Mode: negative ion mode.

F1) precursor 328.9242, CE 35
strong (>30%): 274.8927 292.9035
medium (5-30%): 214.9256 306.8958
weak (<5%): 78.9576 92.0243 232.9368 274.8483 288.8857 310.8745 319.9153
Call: Likely inorganic or metal-containing ion. Elutes at 22.3 min.

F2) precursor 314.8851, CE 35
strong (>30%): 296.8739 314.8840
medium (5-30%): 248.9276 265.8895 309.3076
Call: Likely inorganic or metal-containing ion. Elutes at 22.4 min.

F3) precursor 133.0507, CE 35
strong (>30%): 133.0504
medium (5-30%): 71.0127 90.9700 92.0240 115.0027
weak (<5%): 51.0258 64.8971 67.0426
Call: The ion is C5H9O4-. This scan alone may not settle the call. Elutes at 22.1 min.

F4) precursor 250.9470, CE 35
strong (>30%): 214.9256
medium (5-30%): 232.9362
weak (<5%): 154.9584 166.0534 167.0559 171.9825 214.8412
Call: Likely inorganic or metal-containing ion. Elutes at 22.2 min.

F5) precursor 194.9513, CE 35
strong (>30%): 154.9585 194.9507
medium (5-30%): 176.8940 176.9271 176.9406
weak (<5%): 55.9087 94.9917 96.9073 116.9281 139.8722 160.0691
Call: Likely inorganic or metal-containing ion. Elutes at 22.4 min.

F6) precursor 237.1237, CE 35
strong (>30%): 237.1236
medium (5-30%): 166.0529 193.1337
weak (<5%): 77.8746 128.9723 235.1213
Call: Best ion formula, uncertain: C12H17N2O3-. This scan alone may not settle the call. Elutes at 22.1 min.

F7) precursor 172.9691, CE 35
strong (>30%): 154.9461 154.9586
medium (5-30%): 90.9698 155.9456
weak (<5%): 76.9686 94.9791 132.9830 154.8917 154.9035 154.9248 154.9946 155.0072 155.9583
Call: Likely inorganic or metal-containing ion. The spectrum may be mixed. Elutes at 22.1 min.

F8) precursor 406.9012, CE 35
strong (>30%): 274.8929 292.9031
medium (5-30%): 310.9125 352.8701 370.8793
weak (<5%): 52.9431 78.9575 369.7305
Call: Likely inorganic or metal-containing ion. Elutes at 22.3 min.

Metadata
Organism or sample type: Mus musculus
Instrument: Thermo Q Exactive Orbitrap
Preparation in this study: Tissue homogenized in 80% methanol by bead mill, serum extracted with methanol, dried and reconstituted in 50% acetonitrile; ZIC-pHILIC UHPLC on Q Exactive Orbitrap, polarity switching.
Genotype: wild type dam
Health: normal pregnancy (euglycemic)
Treatment: 13C-glucose infusion of dam for 3 hours
Material: fetal brain
Time: embryonic day 15
Study: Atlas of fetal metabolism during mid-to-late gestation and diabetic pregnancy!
